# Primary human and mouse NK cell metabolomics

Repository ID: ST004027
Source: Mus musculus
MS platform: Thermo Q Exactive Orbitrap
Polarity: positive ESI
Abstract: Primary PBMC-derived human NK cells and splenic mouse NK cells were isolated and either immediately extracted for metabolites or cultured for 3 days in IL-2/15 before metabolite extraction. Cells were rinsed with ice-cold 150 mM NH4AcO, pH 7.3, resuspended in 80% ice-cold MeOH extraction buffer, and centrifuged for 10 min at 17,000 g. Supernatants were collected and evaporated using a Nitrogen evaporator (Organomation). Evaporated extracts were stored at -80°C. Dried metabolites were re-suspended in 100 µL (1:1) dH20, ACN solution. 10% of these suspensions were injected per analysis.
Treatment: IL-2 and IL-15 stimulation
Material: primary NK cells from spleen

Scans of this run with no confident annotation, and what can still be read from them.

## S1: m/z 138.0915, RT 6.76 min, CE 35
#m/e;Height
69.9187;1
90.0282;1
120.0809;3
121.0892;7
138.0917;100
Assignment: Likely formula C8H11NO ([M+H]+, ion C8H12NO+). Estimated probability 0.89.
Structure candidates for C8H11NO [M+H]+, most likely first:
- N-methyl-N-(2-methylphenyl)hydroxylamine, Cc1ccccc1N(C)O (0.08)
- N-(2,6-dimethylphenyl)hydroxylamine, Cc1cccc(C)c1NO (0.06)
- not listed (0.86)
Fragment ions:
- 120.0809: C8H10N+
- 138.0917: C8H12NO+ precursor

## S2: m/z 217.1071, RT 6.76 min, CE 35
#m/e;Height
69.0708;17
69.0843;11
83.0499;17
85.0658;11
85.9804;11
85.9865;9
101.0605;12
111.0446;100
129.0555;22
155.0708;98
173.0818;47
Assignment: [M+H]+ of C10H16O5; a weak lead is Lactone G (AA-DEG), O=C1CCCCC(=O)OCCOCCO1 or something close to it. Estimated probability 0.60.
Structure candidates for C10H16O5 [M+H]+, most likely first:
- Lactone G (AA-DEG), O=C1CCCCC(=O)OCCOCCO1 (0.30)
- not listed (0.70)
Fragment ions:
- 69.0708: C5H9+
- 83.0499: C5H7O+
- 85.0658: C5H9O+
- 101.0605: C5H9O2+
- 111.0446: C6H7O2+
- 129.0555: C6H9O3+
- 155.0708: C8H11O3+
- 173.0818: C8H13O4+

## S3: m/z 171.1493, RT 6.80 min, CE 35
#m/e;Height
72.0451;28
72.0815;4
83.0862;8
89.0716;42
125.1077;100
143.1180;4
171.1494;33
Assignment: Likely formula C9H18N2O ([M+H]+, ion C9H19N2O+). Estimated probability 0.80. The spectrum may be mixed.
Fragment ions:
- 72.0451: C3H6NO+
- 72.0815: C4H10N+
- 83.0862: C6H11+
- 89.0716: C3H9N2O+
- 125.1077: C7H13N2+
- 143.1180: C7H15N2O+
- 171.1494: C9H19N2O+ precursor

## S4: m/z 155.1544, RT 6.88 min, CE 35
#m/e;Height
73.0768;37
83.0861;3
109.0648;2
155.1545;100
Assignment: Likely formula C9H18N2 ([M+H]+, ion C9H19N2+). Estimated probability 0.74.
Fragment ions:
- 73.0768: C3H9N2+
- 83.0861: C6H11+
- 155.1545: C9H19N2+ precursor

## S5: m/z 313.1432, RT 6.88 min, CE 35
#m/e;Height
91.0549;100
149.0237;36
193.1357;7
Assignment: [M+H]+ of C19H20O4; probably Benzyl butyl phthalate, CCCCOC(=O)c1ccccc1C(=O)OCc1ccccc1 or a near isomer. Likely class: Benzene and substituted derivatives. Estimated probability 0.86.
Structure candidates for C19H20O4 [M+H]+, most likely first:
- Benzyl butyl phthalate, CCCCOC(=O)c1ccccc1C(=O)OCc1ccccc1 (0.86)
- not listed (0.14)
Fragment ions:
- 91.0549: C7H7+
- 149.0237: C8H5O3+

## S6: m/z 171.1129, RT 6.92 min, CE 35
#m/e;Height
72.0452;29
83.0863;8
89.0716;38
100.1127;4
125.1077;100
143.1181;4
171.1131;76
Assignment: Likely formula C8H14N2O2 ([M+H]+, ion C8H15N2O2+). Likely class: Carboxylic acids and derivatives. Estimated probability 0.83. The spectrum may be mixed.
Fragment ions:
- 72.0452: C3H6NO+
- 83.0863: C6H11+
- 89.0716: C3H9N2O+
- 100.1127: C6H14N+
- 125.1077: C7H13N2+
- 143.1181: C7H15N2O+
- 171.1131: C8H15N2O2+ precursor

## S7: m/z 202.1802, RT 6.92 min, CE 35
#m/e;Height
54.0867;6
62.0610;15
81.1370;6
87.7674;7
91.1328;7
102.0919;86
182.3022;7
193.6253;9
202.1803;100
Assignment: Likely formula C11H23NO2 ([M+H]+, ion C11H24NO2+). Estimated probability 0.83.
Fragment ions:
- 62.0610: C2H8NO+
- 102.0919: C5H12NO+
- 202.1803: C11H24NO2+ precursor

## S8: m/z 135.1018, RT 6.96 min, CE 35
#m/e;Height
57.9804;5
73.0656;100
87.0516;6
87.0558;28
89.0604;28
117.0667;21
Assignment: [M+H]+ of C6H14O3; a weak lead is 2-(2-Ethoxyethoxy)ethanol, CCOCCOCCO or something close to it. Likely class: Organooxygen compounds. Estimated probability 0.52.
Structure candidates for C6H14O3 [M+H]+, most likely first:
- 2-(2-Ethoxyethoxy)ethanol, CCOCCOCCO (0.45)
- not listed (0.55)
Fragment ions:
- 73.0656: C4H9O+
- 89.0604: C4H9O2+

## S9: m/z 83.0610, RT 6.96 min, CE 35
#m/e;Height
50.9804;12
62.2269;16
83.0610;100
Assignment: Ion formula C4H7N2+; adduct and structure open. Possibly formed in the source.

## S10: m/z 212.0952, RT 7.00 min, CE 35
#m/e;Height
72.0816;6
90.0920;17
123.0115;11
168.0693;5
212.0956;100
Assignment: Ion formula C7H18NO4S+; adduct and structure open. Likely class: Organic sulfonic acids and derivatives. Estimated probability 1.00.
Structure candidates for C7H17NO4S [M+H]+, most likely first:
- C[N+](C)(CCO)CCCS(=O)(=O)[O-] (0.30)
- not listed (0.70)
Fragment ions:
- 72.0816: C4H10N+
- 90.0920: C4H12NO+
- 123.0115: C3H7O3S+
- 168.0693: C5H14NO3S+
- 212.0956: C7H18NO4S+ precursor

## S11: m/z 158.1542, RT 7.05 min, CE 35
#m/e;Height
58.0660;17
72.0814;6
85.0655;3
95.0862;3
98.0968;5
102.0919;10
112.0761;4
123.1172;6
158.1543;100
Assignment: Likely 2,2,6,6-Tetramethyl-4-piperidinol, CC1(C)CC(O)CC(C)(C)N1 (C9H19NO, [M+H]+). Estimated probability 0.73.
Structure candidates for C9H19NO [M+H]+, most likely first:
- 2,2,6,6-Tetramethyl-4-piperidinol, CC1(C)CC(O)CC(C)(C)N1 (0.73)
- not listed (0.27)
Fragment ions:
- 58.0660: C3H8N+
- 72.0814: C4H10N+
- 85.0655: C5H9O+
- 95.0862: C7H11+
- 98.0968: C6H12N+
- 102.0919: C5H12NO+
- 123.1172: C9H15+
- 158.1543: C9H20NO+ precursor

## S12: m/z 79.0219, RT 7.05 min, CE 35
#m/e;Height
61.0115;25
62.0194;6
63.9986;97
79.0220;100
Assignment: [M+H]+ of C2H6OS; a weak lead is Dimethyl sulfoxide, C[S+](C)[O-] or something close to it. Estimated probability 0.53.
Structure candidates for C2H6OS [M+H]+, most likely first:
- Dimethyl sulfoxide, C[S+](C)[O-] (0.09)
- 2-Mercaptoethanol, OCCS (0.04)
- not listed (0.87)
Fragment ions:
- 61.0115: C2H5S+
- 79.0220: C2H7OS+ precursor

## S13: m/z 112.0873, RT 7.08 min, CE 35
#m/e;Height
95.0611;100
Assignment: Likely formula C5H9N3 ([M+H]+, ion C5H10N3+). Estimated probability 0.89.
Fragment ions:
- 95.0611: C5H7N2+

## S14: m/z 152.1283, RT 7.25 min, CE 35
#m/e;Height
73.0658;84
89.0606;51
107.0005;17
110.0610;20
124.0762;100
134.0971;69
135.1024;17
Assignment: Ion formula C6H18NO3+; adduct and structure open. The spectrum may be mixed.

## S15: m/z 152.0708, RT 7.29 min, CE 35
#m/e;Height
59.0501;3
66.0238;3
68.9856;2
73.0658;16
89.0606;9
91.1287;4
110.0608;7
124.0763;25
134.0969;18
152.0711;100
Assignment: Ion formula C8H10NO2+; adduct and structure open. The spectrum may be mixed.

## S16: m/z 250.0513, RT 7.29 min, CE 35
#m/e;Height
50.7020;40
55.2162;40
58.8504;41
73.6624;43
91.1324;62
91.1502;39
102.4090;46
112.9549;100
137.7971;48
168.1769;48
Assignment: Ion formula C7H17KNO4S+; adduct and structure open. Another ion of the same compound would help confirm this. Much of the strong signal is not assigned to this ion.

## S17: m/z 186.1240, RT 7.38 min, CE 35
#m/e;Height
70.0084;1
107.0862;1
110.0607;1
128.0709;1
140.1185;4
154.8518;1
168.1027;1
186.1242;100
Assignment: Losses from the precursor: CH2O2 to 140.1185. Formula candidates: C8H16N3O2+ (score 0.54, explains 66%). If right, neutral C8H15N3O2, [M+H]+. Under C8H16N3O2+: fragment formulas: 140.1185 C7H14N3+, 128.0709 C6H10NO2+, 110.0607 C6H8NO+. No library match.

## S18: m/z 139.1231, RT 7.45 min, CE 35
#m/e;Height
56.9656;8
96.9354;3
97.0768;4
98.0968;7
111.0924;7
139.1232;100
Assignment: Ion formula C8H15N2+; adduct and structure open. Estimated probability 0.98. The spectrum may be mixed.
Fragment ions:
- 97.0768: C5H9N2+
- 98.0968: C6H12N+
- 111.0924: C6H11N2+
- 139.1232: C8H15N2+ precursor

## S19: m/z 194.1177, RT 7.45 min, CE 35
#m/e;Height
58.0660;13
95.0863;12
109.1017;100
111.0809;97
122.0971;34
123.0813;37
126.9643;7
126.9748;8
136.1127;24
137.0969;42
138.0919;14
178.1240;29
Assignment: Small ions: 58.0660 C3H8N+. No formula scored well. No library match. The spectrum may be mixed.
